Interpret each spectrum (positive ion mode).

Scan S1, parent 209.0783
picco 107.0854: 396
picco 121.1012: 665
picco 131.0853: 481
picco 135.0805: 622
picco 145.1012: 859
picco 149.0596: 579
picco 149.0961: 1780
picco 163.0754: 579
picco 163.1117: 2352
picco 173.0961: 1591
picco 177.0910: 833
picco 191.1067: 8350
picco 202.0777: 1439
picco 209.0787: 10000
Ion formula probably C9H14NaO4+. RT = 281 s

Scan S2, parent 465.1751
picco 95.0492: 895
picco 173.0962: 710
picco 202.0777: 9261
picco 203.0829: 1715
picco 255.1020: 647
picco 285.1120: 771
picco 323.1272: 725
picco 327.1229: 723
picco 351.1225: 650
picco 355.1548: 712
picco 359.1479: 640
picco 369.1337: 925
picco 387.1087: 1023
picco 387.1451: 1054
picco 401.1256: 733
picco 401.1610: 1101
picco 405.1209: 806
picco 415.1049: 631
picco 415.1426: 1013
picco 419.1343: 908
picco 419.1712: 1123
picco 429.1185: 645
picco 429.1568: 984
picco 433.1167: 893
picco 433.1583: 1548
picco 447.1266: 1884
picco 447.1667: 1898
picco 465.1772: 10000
Ion formula probably C23H29O10+. RT = 271 s

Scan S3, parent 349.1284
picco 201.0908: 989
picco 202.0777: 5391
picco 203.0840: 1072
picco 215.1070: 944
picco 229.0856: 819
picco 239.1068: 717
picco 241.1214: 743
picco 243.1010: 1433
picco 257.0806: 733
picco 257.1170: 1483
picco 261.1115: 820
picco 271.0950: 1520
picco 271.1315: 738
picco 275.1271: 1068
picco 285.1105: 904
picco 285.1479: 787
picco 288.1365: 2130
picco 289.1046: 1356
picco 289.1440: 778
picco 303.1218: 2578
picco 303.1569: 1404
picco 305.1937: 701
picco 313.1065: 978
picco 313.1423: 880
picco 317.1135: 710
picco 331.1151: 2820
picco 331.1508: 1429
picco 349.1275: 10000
Ion C18H21O7+, likely [M+H]+ of C18H20O7; structure open. RT = 268 s.
Peak formulas, by exact mass: m/z 349.1275 precursor | m/z 313.1065 C18H17O5+ (loss of 2 H2O) | m/z 303.1218 C17H19O5+ (loss of CH2O2) | m/z 288.1365 C17H20O4+• | m/z 275.1271 C16H19O4+ (loss of C2H2O3) | m/z 261.1115 C15H17O4+ (loss of C3H4O3) | m/z 257.1170 C16H17O3+ (loss of C2H4O4) | m/z 257.0806 C15H13O4+ (loss of C3H8O3) | m/z 243.1010 C15H15O3+ (loss of C3H6O4) | m/z 241.1214 C16H17O2+ (loss of C2H4O5) | m/z 239.1068 C16H15O2+ (loss of C2H6O5) | m/z 229.0856 C14H13O3+ (loss of C4H8O4) | m/z 215.1070 C14H15O2+ (loss of C4H6O5) | m/z 201.0908 C13H13O2+ (loss of C5H8O5)

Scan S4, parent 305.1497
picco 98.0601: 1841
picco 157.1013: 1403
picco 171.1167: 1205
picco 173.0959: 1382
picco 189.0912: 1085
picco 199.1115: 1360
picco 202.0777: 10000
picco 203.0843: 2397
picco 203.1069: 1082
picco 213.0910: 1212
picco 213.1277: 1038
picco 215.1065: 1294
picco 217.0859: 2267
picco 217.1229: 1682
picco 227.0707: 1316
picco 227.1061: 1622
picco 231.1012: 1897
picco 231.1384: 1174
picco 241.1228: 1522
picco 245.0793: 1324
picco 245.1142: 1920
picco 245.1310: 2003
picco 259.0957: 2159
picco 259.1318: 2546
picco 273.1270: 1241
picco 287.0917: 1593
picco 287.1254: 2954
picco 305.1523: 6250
Small ions: 171.1167 C13H15+, 157.1013 C12H13+, 98.0601 C5H8NO+. Formula candidates: C16H21N2O4+ (score 0.17, explains 49%). RT = 268 s

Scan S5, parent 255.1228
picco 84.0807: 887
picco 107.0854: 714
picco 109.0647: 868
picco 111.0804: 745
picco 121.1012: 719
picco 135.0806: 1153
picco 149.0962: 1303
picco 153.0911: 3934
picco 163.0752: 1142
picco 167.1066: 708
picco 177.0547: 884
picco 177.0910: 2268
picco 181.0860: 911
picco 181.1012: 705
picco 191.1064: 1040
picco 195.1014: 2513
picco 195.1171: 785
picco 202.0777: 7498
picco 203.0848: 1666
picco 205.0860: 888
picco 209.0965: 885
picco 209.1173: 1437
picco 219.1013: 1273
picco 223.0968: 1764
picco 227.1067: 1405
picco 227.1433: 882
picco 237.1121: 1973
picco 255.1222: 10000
Neutral losses: H2O to 237.1121, CH4O to 223.0968, CH2O2 to 209.1173, C2H4O2 to 195.1014. Small ions: 153.0911 C9H13O2+, 149.0962 C10H13O+, 135.0806 C9H11O+, 121.1012 C9H13+, 111.0804 C7H11O+, 109.0647 C7H9O+, 107.0854 C8H11+, 84.0807 C5H10N+. RT = 275 s

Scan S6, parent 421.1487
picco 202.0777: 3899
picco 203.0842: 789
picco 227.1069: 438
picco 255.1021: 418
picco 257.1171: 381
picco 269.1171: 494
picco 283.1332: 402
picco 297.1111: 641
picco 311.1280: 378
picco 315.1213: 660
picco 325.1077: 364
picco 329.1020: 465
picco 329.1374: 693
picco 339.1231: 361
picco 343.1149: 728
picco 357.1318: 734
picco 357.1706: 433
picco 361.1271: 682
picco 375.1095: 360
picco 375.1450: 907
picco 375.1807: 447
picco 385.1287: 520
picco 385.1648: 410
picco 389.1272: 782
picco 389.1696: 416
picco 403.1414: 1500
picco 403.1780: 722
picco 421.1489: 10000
Ion C21H25O9+, likely [M+H]+ of C21H24O9; structure open. RT = 279 s

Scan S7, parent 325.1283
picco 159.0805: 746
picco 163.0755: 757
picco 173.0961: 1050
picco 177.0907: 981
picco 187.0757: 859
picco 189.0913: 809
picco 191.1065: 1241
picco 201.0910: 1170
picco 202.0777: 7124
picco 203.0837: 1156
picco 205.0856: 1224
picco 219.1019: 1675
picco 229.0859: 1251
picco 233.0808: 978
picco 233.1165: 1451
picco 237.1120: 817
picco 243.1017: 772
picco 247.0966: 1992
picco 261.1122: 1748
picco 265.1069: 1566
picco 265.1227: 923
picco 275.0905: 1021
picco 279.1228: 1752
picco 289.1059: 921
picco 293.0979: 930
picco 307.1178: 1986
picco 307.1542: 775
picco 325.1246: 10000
Neutral losses: H2O to 307.1178, CH2O2 to 279.1228, C2H4O2 to 265.1069, CH2O2 + H2O to 261.1122. Formula candidates: C16H21O7+ (score 0.91, explains 69%). The first would be C16H20O7 as [M+H]+. Under C16H21O7+: main product ions: 307.1178 C16H19O6+, 279.1228 C15H19O5+, 275.0905 C15H15O5+, 265.1069 C14H17O5+, 261.1122 C15H17O4+, 247.0966 C14H15O4+, 243.1017 C15H15O3+, 237.1120 C13H17O4+, 233.1165 C14H17O3+, 233.0808 C13H13O4+, 229.0859 C14H13O3+, 219.1019 C13H15O3+, 205.0856 C12H13O3+, 201.0910 C13H13O2+, 191.1065 C12H15O2+, 189.0913 C12H13O2+, 187.0757 C12H11O2+, 177.0907 C11H13O2+, 173.0961 C12H13O+, 163.0755 C10H11O2+, 159.0805 C11H11O+. RT = 269 s

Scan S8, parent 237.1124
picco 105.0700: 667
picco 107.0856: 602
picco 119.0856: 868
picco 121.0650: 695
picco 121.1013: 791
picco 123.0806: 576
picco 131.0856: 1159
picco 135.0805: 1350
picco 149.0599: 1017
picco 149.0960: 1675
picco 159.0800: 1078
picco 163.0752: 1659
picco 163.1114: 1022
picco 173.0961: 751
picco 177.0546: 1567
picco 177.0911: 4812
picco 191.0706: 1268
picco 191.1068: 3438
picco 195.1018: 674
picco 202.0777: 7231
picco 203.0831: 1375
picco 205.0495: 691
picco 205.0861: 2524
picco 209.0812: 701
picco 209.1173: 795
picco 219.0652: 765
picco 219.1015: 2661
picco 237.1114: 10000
Ion C13H17O4+, likely [M+H]+ of C13H16O4; structure open. RT = 280 s.
Candidates for C13H16O4 [M+H]+, with the chance of each: CC12CCC(=O)C(CCC(=O)O)=C1CCC2=O 0.08 | COC(=O)C12CC(=O)OC1C1=C(CCCC1)C2 0.04 | other 0.88
Peak formulas, by exact mass: m/z 237.1114 precursor | m/z 219.1015 C13H15O3+ (loss of H2O) | m/z 209.1173 C12H17O3+ (loss of CO) | m/z 209.0812 C11H13O4+ (loss of C2H4) | m/z 205.0861 C12H13O3+ (loss of CH4O) | m/z 195.1018 C11H15O3+ (loss of C2H2O) | m/z 191.1068 C12H15O2+ (loss of CH2O2) | m/z 191.0706 C11H11O3+ (loss of C2H6O) | m/z 177.0911 C11H13O2+ (loss of C2H4O2) | m/z 177.0546 C10H9O3+ (loss of C3H8O) | m/z 173.0961 C12H13O+ (loss of CH2O2 + H2O) | m/z 163.1114 C11H15O+ (loss of C2H2O3) | m/z 163.0752 C10H11O2+ (loss of C3H6O2) | m/z 159.0800 C11H11O+ (loss of C2H6O3) | m/z 149.0960 C10H13O+ (loss of C3H4O3) | m/z 149.0599 C9H9O2+ (loss of C4H8O2) | m/z 135.0805 C9H11O+ (loss of C4H6O3) | m/z 131.0856 C10H11+ (loss of C3H6O4) | m/z 123.0806 C8H11O+ (loss of C5H6O3) | m/z 121.1013 C9H13+ (loss of C4H4O4) | m/z 121.0650 C8H9O+ (loss of C5H8O3) | m/z 119.0856 C9H11+ (loss of C4H6O4) | m/z 107.0856 C8H11+ (loss of C5H6O4) | m/z 105.0700 C8H9+ (loss of C5H8O4)

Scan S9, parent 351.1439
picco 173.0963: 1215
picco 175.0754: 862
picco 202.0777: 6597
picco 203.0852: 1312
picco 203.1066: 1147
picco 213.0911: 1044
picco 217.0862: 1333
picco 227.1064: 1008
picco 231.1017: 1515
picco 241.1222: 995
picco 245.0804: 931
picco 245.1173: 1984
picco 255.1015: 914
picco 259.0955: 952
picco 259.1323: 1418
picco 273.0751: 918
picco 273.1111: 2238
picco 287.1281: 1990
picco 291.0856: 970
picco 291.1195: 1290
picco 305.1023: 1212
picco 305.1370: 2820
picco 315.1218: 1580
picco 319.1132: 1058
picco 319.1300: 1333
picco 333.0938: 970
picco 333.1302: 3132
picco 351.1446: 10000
Ion C18H23O7+, likely [M+H]+ of C18H22O7; structure open. RT = 272 s.
Peak formulas, by exact mass: m/z 351.1446 precursor | m/z 315.1218 C18H19O5+ (loss of 2 H2O) | m/z 305.1023 C16H17O6+ (loss of C2H6O) | m/z 291.0856 C15H15O6+ (loss of C3H8O) | m/z 287.1281 C17H19O4+ (loss of CH2O2 + H2O) | m/z 273.0751 C15H13O5+ (loss of C3H10O2) | m/z 259.1323 C16H19O3+ (loss of C2H4O4) | m/z 255.1015 C16H15O3+ (loss of C2H8O4) | m/z 245.1173 C15H17O3+ (loss of C3H6O4) | m/z 245.0804 C14H13O4+ (loss of C4H10O3) | m/z 241.1222 C16H17O2+ (loss of C2H6O5) | m/z 231.1017 C14H15O3+ (loss of C4H8O4) | m/z 227.1064 C15H15O2+ (loss of C3H8O5) | m/z 217.0862 C13H13O3+ (loss of C5H10O4) | m/z 213.0911 C14H13O2+ (loss of C4H10O5) | m/z 203.1066 C13H15O2+ (loss of C5H8O5) | m/z 175.0754 C11H11O2+ (loss of C7H12O5) | m/z 173.0963 C12H13O+ (loss of C6H10O6)

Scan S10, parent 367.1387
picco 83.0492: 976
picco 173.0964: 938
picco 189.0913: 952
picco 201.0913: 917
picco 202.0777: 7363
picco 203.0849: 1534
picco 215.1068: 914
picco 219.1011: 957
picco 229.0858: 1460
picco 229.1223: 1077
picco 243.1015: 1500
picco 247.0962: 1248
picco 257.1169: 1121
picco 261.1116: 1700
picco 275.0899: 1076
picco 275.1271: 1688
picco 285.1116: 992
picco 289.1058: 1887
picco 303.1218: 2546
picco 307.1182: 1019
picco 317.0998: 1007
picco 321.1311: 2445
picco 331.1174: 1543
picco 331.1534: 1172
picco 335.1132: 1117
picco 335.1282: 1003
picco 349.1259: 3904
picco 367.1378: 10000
Ion C18H23O8+, likely [M+H]+ of C18H22O8; structure open. RT = 273 s.
Peak formulas, by exact mass: m/z 367.1378 precursor | m/z 335.1132 C17H19O7+ (loss of CH4O) | m/z 331.1174 C18H19O6+ (loss of 2 H2O) | m/z 307.1182 C16H19O6+ (loss of C2H4O2) | m/z 303.1218 C17H19O5+ (loss of CH2O2 + H2O) | m/z 285.1116 C17H17O4+ (loss of CH6O4) | m/z 275.1271 C16H19O4+ (loss of C2H4O4) | m/z 261.1116 C15H17O4+ (loss of C3H6O4) | m/z 257.1169 C16H17O3+ (loss of C2H6O5) | m/z 247.0962 C14H15O4+ (loss of C4H8O4) | m/z 243.1015 C15H15O3+ (loss of C3H8O5) | m/z 229.1223 C15H17O2+ (loss of C3H6O6) | m/z 229.0858 C14H13O3+ (loss of C4H10O5) | m/z 219.1011 C13H15O3+ (loss of C5H8O5) | m/z 215.1068 C14H15O2+ (loss of C4H8O6) | m/z 201.0913 C13H13O2+ (loss of C5H10O6) | m/z 189.0913 C12H13O2+ (loss of C6H10O6) | m/z 173.0964 C12H13O+ (loss of C6H10O7) | m/z 83.0492 C5H7O+

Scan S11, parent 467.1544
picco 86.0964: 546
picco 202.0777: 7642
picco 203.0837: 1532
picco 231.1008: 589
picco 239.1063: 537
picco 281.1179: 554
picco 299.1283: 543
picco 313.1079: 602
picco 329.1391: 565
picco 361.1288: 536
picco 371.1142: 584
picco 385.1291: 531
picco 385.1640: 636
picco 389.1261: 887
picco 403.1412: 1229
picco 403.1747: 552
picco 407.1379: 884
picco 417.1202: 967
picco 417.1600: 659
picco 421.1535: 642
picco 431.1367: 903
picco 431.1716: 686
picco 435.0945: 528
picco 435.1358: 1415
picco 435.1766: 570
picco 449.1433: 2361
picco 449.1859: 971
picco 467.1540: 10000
Neutral losses: H2O to 449.1433. Small ions: 86.0964 C5H12N+. RT = 261 s

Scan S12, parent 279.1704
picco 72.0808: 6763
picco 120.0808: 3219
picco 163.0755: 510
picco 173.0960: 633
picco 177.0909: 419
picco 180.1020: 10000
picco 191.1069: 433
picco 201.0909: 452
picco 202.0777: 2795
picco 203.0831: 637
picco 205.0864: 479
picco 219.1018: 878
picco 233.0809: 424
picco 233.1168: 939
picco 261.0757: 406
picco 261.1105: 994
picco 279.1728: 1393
Ion C15H23N2O3+, likely [M+H]+ of C15H22N2O3; structure open. Likely class: Carboxylic acids and derivatives. RT = 263 s.
Candidates for C15H22N2O3 [M+H]+, with the chance of each: COC(=O)C(Cc1ccccc1)NC(=O)C(N)C(C)C 0.32 | other 0.68
Peak formulas, by exact mass: m/z 279.1728 precursor | m/z 233.1168 C14H17O3+ (loss of CH6N2) | m/z 219.1018 C13H15O3+ (loss of C2H8N2) | m/z 205.0864 C12H13O3+ (loss of C3H10N2) | m/z 201.0909 C13H13O2+ (loss of C2H10N2O) | m/z 191.1069 C12H15O2+ (loss of C3H8N2O) | m/z 180.1020 C10H14NO2+ (loss of C5H9NO) | m/z 177.0909 C11H13O2+ (loss of C4H10N2O) | m/z 173.0960 C12H13O+ (loss of C3H10N2O2) | m/z 163.0755 C10H11O2+ (loss of C5H12N2O) | m/z 120.0808 C8H10N+ (loss of C7H13NO3) | m/z 72.0808 C4H10N+

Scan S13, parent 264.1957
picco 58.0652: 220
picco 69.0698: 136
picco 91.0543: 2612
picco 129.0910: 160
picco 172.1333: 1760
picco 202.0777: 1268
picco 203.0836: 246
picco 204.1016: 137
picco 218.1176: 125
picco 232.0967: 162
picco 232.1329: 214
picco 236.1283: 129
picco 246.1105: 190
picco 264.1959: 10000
Ion C16H26NO2+, likely [M]+ of C16H26NO2; structure open. RT = 262 s.
Candidates for C16H26NO2 [M]+, with the chance of each: COC(=O)CCCCC[N+](C)(C)Cc1ccccc1 (in silico) 0.07 | C[N+](C)(CCCCCCC(=O)O)Cc1ccccc1 (in silico) 0.04 | other 0.89
Peak formulas, by exact mass: m/z 264.1959 precursor | m/z 172.1333 C9H18NO2+ (loss of C7H8) | m/z 129.0910 C7H13O2+ (loss of C9H13N) | m/z 91.0543 C7H7+ (loss of C9H19NO2) | m/z 69.0698 C5H9+ (loss of C11H17NO2) | m/z 58.0652 C3H8N+

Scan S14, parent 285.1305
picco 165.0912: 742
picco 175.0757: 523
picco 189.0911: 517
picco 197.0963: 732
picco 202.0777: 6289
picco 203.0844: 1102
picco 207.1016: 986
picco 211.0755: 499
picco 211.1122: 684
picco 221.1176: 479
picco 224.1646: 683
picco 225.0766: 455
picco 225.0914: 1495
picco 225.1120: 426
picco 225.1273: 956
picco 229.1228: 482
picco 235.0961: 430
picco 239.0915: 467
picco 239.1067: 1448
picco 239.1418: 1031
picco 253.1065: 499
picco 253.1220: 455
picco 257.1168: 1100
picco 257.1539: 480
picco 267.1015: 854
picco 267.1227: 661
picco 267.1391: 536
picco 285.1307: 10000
Reads as calcium adduct ion (CaC12H25N2OS+). RT = 280 s

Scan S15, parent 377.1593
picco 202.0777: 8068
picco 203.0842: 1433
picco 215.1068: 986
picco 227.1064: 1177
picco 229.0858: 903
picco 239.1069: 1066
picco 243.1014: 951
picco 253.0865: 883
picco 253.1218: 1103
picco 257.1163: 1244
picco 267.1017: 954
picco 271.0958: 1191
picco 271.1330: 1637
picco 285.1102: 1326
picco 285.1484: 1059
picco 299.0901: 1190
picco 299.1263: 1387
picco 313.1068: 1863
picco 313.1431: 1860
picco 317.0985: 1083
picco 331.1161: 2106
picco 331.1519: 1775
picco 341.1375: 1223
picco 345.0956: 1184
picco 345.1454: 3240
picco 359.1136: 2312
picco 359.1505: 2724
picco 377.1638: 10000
Neutral losses: 2 H2O to 341.1375, CH2O2 + H2O to 313.1431, C6H10O5 to 215.1068. RT = 271 s

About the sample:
Listed for the study as a whole: Synechococcus, environmental samples
Mass spectrometer: Orbitrap Exploris 480
Method: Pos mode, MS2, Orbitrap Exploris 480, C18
Material: marine DOM extract only
Title: DOM Interlab Ring Trial LCMS - Lab 26
Tags: LCMS, DOM, Algal, Interlab
Repository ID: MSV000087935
